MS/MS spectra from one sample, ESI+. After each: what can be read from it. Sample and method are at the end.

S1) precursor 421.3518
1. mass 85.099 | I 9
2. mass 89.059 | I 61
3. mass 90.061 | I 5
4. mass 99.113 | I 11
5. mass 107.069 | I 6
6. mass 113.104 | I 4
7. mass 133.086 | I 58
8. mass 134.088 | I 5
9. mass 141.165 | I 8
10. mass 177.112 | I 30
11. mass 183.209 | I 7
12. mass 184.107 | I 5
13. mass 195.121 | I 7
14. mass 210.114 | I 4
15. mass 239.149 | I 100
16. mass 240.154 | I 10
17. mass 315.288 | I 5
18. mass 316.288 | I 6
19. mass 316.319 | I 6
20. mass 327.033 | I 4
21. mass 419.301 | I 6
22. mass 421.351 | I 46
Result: C23H49O6+; most likely C23H48O6 as [M+H]+. No structure assigned. This scan alone may not settle the call. (p = 0.78). RT = 6.6 min.
Ranked candidates for C23H48O6 [M+H]+: 34% 2-[2-[2-[2-(2-tridecoxyethoxy)ethoxy]ethoxy]ethoxy]ethanol, CCCCCCCCCCCCCOCCOCCOCCOCCOCCO; 3% CCCCCCCOCCOCCOCCOCCOCCOCCCCCC; 3% CCCCCCCCOCCOCCOCCOCCOCCOCCCCC; 3% CCCCCCCCC(CCCC)OCCOCCOCCOCCOCCO; 57% something else
Fragment ions: m/z 107.069 C4H11O3+; m/z 239.149 C10H23O6+ (C13H26 lost); m/z 315.288 C19H39O3+ (C4H10O3 lost); m/z 421.351 precursor

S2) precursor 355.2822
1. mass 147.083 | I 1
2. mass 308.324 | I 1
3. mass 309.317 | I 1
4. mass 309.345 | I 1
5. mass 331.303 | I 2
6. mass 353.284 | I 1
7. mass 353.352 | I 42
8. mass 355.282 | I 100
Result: Best ion formula, uncertain: C21H39O4+. This scan alone may not settle the call. RT = 6.6 min

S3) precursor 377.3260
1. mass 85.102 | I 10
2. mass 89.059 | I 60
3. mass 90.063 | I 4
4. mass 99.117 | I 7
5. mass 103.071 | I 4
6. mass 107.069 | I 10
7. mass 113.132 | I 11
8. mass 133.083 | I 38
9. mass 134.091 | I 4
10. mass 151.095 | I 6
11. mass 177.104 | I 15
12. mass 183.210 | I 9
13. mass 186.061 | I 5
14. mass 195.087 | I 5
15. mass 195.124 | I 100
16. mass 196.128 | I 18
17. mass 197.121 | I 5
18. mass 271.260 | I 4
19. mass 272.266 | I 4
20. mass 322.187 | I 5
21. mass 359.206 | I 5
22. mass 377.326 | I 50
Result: Best ion formula, uncertain: C21H45O5+. This scan alone may not settle the call. RT = 6.6 min

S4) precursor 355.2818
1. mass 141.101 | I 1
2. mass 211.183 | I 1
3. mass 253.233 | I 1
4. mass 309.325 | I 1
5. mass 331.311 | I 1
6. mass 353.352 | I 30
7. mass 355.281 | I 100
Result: Ion formula C19H40NaO4+; adduct and structure open. This ion alone may not settle the call. RT = 6.6 min

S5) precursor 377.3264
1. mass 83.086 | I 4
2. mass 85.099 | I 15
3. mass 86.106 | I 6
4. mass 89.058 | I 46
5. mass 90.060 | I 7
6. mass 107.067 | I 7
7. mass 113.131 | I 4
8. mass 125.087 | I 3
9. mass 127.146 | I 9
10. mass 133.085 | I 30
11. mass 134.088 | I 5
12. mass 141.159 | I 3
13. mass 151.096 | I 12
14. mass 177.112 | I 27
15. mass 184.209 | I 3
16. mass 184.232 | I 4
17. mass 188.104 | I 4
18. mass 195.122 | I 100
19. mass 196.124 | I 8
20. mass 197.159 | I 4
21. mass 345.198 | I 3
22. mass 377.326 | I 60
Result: C21H45O5+; most likely C21H44O5 as [M+H]+. No structure assigned. This scan alone may not settle the call. (p = 0.76). RT = 6.6 min.
Ranked candidates for C21H44O5 [M+H]+: 28% 2-[2-[2-(2-tridecoxyethoxy)ethoxy]ethoxy]ethanol, CCCCCCCCCCCCCOCCOCCOCCOCCO; 3% 1-[2-[2-[2-(2-pentoxyethoxy)ethoxy]ethoxy]ethoxy]octane, CCCCCCCCOCCOCCOCCOCCOCCCCC; 3% 1-[2-[2-[2-(2-hexoxyethoxy)ethoxy]ethoxy]ethoxy]heptane, CCCCCCCOCCOCCOCCOCCOCCCCCC; 66% something else
Fragment ions: m/z 151.096 C6H15O4+; m/z 195.122 C8H19O5+ (C13H26 lost); m/z 377.326 precursor

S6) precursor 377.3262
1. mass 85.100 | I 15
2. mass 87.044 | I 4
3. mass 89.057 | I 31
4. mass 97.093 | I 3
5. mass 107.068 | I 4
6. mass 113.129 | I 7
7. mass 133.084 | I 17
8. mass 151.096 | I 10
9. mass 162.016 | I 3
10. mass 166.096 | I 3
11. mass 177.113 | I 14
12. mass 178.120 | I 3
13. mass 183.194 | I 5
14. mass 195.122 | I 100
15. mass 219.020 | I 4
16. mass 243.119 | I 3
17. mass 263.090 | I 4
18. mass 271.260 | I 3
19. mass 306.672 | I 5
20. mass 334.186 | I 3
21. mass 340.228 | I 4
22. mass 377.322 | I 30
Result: C21H45O5+; most likely C21H44O5 as [M+H]+. No structure assigned. This scan alone may not settle the call. (p = 0.76). RT = 6.6 min.
Ranked candidates for C21H44O5 [M+H]+: 28% 2-[2-[2-(2-tridecoxyethoxy)ethoxy]ethoxy]ethanol, CCCCCCCCCCCCCOCCOCCOCCOCCO; 3% 1-[2-[2-[2-(2-pentoxyethoxy)ethoxy]ethoxy]ethoxy]octane, CCCCCCCCOCCOCCOCCOCCOCCCCC; 3% 1-[2-[2-[2-(2-hexoxyethoxy)ethoxy]ethoxy]ethoxy]heptane, CCCCCCCOCCOCCOCCOCCOCCCCCC; 66% something else
Fragment ions: m/z 85.100 C6H13+; m/z 151.096 C6H15O4+; m/z 195.122 C8H19O5+ (C13H26 lost); m/z 377.322 precursor

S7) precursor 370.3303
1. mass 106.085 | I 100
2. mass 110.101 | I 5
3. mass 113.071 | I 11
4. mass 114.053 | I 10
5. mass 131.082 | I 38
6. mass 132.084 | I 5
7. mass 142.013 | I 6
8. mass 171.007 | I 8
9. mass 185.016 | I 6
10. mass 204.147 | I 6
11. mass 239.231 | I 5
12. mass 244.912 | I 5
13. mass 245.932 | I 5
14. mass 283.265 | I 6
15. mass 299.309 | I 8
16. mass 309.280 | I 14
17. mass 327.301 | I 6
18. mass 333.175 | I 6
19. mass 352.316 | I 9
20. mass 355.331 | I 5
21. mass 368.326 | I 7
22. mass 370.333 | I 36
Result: Ion formula C22H44NO3+; adduct and structure open. This scan alone may not settle the call. (p = 0.98). RT = 6.6 min.
Fragment ions: m/z 106.085 C4H12NO2+; m/z 309.280 C20H37O2+ (C2H7NO lost); m/z 370.333 precursor

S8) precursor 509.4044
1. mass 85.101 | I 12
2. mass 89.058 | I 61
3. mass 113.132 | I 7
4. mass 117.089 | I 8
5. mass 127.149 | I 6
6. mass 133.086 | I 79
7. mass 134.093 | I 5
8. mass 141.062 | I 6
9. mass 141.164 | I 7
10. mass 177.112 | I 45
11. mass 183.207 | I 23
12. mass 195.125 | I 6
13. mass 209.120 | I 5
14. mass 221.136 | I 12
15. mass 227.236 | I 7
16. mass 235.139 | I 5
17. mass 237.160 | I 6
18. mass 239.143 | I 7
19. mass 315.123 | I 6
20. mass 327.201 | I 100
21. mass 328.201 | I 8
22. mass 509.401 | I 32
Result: C27H57O8+; most likely C27H56O8 as [M+H]+. No structure assigned. (p = 0.88). RT = 6.7 min.
Ranked candidates for C27H56O8 [M+H]+: 27% CCCCCCCCCCCCCOCCOCCOCCOCCOCCOCCOCCO; 11% CC(C)CCCCCCCCCCOCCOCCOCCOCCOCCOCCOCCO; 62% something else
Fragment ions: m/z 85.101 C6H13+; m/z 113.132 C8H17+; m/z 127.149 C9H19+; m/z 141.164 C10H21+; m/z 227.236 C15H31O+; m/z 327.201 C14H31O8+ (C13H26 lost); m/z 509.401 precursor
